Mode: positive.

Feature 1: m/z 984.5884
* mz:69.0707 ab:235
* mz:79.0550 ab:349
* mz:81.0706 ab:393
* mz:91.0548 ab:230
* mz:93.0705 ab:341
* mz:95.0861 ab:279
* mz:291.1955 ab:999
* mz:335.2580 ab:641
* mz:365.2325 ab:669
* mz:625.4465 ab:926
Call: Low-mass fragments fit 95.0861 C7H11+, 93.0705 C7H9+, 91.0548 C7H7+, 81.0706 C6H9+, 79.0550 C6H7+. CE 27.5.

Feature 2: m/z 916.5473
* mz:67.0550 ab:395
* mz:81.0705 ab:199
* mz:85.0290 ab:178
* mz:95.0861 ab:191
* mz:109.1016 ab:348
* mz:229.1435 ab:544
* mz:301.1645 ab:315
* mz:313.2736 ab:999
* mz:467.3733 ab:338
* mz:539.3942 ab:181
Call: Low-mass fragments fit 109.1016 C8H13+, 95.0861 C7H11+, 85.0290 C4H5O2+, 81.0705 C6H9+. CE 27.5.

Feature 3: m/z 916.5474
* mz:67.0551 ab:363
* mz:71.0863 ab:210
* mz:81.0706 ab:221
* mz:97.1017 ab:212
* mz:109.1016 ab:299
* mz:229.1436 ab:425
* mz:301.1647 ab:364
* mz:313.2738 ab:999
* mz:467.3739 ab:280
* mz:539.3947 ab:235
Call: Low-mass fragments fit 109.1016 C8H13+, 97.1017 C7H13+, 81.0706 C6H9+. CE 27.5.

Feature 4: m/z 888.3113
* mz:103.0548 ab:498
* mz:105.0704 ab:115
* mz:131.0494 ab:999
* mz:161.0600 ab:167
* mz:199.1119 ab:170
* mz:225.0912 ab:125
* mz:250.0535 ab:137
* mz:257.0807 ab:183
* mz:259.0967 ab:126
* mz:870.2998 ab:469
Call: Low-mass fragments fit 105.0704 C8H9+, 103.0548 C8H7+. CE 27.5.

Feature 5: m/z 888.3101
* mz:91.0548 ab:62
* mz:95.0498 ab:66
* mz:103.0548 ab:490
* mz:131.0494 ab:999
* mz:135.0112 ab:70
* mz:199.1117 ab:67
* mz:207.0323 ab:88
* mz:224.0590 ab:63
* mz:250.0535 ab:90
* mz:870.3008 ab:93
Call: Low-mass fragments fit 103.0548 C8H7+, 95.0498 C6H7O+, 91.0548 C7H7+. CE 27.5.

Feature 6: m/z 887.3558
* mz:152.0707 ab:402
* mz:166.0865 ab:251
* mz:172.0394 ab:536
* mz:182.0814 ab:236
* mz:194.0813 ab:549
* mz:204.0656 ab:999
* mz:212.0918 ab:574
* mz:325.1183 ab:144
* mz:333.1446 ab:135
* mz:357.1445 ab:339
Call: Low-mass fragments fit 152.0707 C8H10NO2+. CE 27.5.

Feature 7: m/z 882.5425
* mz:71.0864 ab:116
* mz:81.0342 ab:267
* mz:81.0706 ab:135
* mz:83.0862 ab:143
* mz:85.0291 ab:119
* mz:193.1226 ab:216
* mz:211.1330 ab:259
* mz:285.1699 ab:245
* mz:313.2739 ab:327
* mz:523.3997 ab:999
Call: Likely formula C43H76O17 ([M+NH4]+, ion C43H80NO17+). Estimated probability 0.81. CE 27.5.

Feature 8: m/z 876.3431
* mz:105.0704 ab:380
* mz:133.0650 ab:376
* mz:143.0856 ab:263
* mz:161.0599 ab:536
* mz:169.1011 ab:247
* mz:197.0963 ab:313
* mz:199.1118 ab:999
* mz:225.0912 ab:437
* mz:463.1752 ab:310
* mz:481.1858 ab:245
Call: Low-mass fragments fit 169.1011 C13H13+, 143.0856 C11H11+, 105.0704 C8H9+. CE 27.5.

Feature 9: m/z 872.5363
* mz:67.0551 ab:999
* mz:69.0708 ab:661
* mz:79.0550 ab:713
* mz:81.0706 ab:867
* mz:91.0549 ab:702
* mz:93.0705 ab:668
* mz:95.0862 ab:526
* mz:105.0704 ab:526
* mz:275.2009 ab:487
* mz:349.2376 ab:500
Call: Low-mass fragments fit 105.0704 C8H9+, 95.0862 C7H11+, 93.0705 C7H9+, 91.0549 C7H7+, 81.0706 C6H9+, 79.0550 C6H7+. CE 27.5.

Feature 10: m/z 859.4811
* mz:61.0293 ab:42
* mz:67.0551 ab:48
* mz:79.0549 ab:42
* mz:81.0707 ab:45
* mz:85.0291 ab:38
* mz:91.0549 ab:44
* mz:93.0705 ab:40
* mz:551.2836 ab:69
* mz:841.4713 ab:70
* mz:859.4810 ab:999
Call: Mass differences fit H2O to 841.4713. Tentative composition C45H72NaO14+. Estimated probability 0.65. CE 27.5.

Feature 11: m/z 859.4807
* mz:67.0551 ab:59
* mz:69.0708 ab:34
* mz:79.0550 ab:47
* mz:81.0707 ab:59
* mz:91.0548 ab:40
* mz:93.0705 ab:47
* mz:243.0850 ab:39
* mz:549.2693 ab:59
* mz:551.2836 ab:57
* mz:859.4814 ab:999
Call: Tentative composition C45H72NaO14+. Estimated probability 0.65. CE 27.5.

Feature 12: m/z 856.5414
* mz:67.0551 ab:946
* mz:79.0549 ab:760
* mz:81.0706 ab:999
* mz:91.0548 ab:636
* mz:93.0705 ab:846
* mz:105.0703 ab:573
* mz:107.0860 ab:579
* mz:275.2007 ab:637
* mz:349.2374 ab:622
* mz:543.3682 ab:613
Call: Low-mass fragments fit 107.0860 C8H11+, 105.0703 C8H9+, 93.0705 C7H9+, 91.0548 C7H7+, 81.0706 C6H9+, 79.0549 C6H7+. CE 27.5.

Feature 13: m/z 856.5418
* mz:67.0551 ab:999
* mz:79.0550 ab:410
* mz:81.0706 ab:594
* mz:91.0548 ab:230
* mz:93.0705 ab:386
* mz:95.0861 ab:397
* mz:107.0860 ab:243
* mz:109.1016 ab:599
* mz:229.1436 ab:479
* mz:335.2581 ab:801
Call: Low-mass fragments fit 109.1016 C8H13+, 107.0860 C8H11+, 95.0861 C7H11+, 93.0705 C7H9+, 91.0548 C7H7+, 81.0706 C6H9+, 79.0550 C6H7+. CE 27.5.

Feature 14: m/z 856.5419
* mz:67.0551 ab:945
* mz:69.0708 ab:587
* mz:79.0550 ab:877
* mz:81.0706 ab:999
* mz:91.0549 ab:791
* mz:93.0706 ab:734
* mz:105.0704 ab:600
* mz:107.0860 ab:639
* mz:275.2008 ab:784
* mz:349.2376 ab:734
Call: Low-mass fragments fit 107.0860 C8H11+, 105.0704 C8H9+, 93.0706 C7H9+, 91.0549 C7H7+, 81.0706 C6H9+. CE 27.5.

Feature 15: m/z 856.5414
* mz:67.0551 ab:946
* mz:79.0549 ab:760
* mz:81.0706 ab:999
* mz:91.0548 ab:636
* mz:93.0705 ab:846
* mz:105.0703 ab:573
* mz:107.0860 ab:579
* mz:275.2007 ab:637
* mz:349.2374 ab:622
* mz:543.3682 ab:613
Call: Low-mass fragments fit 107.0860 C8H11+, 105.0703 C8H9+, 93.0705 C7H9+, 91.0548 C7H7+, 81.0706 C6H9+, 79.0549 C6H7+. CE 27.5.

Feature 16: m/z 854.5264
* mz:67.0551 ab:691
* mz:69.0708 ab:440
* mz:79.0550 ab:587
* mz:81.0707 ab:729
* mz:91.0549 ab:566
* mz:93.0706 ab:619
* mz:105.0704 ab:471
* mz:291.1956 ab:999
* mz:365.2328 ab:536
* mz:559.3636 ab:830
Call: Low-mass fragments fit 105.0704 C8H9+, 93.0706 C7H9+, 91.0549 C7H7+, 79.0550 C6H7+. CE 27.5.

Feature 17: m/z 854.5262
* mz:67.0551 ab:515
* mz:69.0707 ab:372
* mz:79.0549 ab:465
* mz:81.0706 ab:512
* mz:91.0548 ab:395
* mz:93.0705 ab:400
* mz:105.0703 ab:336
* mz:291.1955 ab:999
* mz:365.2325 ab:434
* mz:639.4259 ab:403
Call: Low-mass fragments fit 105.0703 C8H9+, 93.0705 C7H9+, 91.0548 C7H7+, 81.0706 C6H9+, 79.0549 C6H7+. CE 27.5.

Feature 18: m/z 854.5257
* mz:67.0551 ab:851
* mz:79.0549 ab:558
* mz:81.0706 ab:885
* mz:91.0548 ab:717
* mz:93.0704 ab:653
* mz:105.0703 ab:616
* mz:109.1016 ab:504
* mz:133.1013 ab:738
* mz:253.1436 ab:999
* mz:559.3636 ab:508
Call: Low-mass fragments fit 133.1013 C10H13+, 109.1016 C8H13+, 105.0703 C8H9+, 93.0704 C7H9+, 91.0548 C7H7+, 81.0706 C6H9+, 79.0549 C6H7+. CE 27.5.

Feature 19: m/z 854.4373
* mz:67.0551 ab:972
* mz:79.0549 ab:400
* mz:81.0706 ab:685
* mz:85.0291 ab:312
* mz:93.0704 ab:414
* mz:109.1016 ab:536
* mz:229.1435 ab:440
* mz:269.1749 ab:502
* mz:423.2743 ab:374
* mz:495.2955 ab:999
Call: Low-mass fragments fit 109.1016 C8H13+, 93.0704 C7H9+, 85.0291 C4H5O2+, 81.0706 C6H9+, 79.0549 C6H7+. CE 27.5.

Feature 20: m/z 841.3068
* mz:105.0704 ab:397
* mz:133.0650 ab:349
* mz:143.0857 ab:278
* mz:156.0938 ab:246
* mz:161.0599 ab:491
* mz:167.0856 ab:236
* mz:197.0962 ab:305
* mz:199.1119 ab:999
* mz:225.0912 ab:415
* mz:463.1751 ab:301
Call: Low-mass fragments fit 143.0857 C11H11+, 105.0704 C8H9+. CE 27.5.

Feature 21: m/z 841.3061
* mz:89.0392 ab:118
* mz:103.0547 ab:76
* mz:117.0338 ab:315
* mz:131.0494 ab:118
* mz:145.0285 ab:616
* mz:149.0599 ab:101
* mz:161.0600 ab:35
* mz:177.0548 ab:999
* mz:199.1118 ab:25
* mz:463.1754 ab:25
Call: Low-mass fragments fit 103.0547 C8H7+, 89.0392 C7H5+. CE 27.5.

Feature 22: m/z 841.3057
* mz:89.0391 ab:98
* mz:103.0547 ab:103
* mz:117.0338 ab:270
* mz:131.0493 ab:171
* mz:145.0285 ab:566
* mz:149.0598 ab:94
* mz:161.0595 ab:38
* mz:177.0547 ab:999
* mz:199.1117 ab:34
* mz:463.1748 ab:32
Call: Low-mass fragments fit 103.0547 C8H7+, 89.0391 C7H5+. CE 27.5.

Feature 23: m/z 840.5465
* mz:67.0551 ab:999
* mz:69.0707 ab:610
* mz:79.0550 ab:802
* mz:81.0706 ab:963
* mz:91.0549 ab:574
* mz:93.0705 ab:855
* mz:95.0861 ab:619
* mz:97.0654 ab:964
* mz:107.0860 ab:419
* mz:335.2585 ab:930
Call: Low-mass fragments fit 107.0860 C8H11+, 97.0654 C6H9O+, 95.0861 C7H11+, 93.0705 C7H9+, 91.0549 C7H7+, 81.0706 C6H9+, 79.0550 C6H7+. CE 27.5.

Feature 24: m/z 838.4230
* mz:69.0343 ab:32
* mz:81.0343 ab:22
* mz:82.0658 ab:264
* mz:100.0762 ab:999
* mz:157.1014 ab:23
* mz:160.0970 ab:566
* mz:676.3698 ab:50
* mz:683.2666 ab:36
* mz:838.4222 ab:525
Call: Low-mass fragments fit 160.0970 C7H14NO3+, 100.0762 C5H10NO+, 82.0658 C5H8N+. CE 27.5.

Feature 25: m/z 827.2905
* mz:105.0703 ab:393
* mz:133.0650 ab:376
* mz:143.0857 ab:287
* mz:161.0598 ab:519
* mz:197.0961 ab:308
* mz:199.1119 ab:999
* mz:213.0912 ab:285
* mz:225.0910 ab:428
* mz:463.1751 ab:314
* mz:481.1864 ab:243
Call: Low-mass fragments fit 143.0857 C11H11+, 105.0703 C8H9+. CE 27.5.

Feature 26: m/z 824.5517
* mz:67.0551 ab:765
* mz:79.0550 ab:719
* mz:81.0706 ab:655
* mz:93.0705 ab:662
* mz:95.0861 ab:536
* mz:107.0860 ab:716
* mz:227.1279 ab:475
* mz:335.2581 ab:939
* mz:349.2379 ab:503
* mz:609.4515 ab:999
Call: Low-mass fragments fit 107.0860 C8H11+, 95.0861 C7H11+, 93.0705 C7H9+, 81.0706 C6H9+, 79.0550 C6H7+. CE 27.5.

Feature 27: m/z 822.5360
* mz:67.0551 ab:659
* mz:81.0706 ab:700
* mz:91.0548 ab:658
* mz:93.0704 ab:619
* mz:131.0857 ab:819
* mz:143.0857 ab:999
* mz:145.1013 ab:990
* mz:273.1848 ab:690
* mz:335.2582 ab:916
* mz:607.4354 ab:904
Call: Low-mass fragments fit 145.1013 C11H13+, 143.0857 C11H11+, 131.0857 C10H11+, 93.0704 C7H9+, 91.0548 C7H7+, 81.0706 C6H9+. CE 27.5.

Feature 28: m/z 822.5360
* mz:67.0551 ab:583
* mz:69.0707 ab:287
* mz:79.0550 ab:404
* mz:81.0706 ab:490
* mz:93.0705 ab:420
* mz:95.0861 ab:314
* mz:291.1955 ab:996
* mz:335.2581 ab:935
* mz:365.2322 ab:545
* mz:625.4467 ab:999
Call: Likely formula C45H72O12 ([M+NH4]+, ion C45H76NO12+). Estimated probability 0.74. CE 27.5.

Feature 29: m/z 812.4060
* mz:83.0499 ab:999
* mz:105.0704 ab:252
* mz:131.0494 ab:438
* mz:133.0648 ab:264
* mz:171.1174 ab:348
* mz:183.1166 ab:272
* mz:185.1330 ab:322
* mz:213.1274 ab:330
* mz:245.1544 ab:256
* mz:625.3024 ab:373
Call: Tentative composition C40H62NO16+. Estimated probability 0.77. CE 27.5.

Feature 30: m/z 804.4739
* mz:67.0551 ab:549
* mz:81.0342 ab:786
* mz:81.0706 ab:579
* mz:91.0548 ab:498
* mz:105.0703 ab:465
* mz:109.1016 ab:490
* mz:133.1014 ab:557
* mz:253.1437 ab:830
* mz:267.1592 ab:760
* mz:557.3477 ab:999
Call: Likely formula C40H66O15 ([M+NH4]+, ion C40H70NO15+). Estimated probability 0.81. CE 27.5.

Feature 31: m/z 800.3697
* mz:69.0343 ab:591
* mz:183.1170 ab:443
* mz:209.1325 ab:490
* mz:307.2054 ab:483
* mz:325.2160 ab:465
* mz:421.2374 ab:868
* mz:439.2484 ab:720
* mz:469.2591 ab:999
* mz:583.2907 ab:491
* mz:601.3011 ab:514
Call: Tentative composition C38H58NO17+. Estimated probability 0.79. CE 27.5.

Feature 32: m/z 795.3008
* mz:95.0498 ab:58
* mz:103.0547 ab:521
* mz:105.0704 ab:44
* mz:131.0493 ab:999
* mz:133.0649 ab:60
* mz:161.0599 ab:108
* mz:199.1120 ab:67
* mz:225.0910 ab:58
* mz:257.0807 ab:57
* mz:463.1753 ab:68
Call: Low-mass fragments fit 103.0547 C8H7+, 95.0498 C6H7O+. CE 27.5.

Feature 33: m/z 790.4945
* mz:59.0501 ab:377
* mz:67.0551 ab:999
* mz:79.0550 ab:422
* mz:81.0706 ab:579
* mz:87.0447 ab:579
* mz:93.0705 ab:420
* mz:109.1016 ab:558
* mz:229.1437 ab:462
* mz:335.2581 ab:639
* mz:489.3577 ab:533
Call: Low-mass fragments fit 109.1016 C8H13+, 93.0705 C7H9+, 87.0447 C4H7O2+, 81.0706 C6H9+, 79.0550 C6H7+. CE 27.5.

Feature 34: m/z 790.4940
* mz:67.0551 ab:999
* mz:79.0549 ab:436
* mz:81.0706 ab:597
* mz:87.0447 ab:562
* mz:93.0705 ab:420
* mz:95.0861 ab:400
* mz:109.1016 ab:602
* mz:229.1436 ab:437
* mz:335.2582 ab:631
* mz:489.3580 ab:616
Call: Low-mass fragments fit 109.1016 C8H13+, 95.0861 C7H11+, 93.0705 C7H9+, 87.0447 C4H7O2+, 81.0706 C6H9+, 79.0549 C6H7+. CE 27.5.

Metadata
Organism listed for the study: Melia azedarach
Instrument: Q Exactive
Study: Reference metabolome of Melia azedarach, several tissues, redundant spectra removed
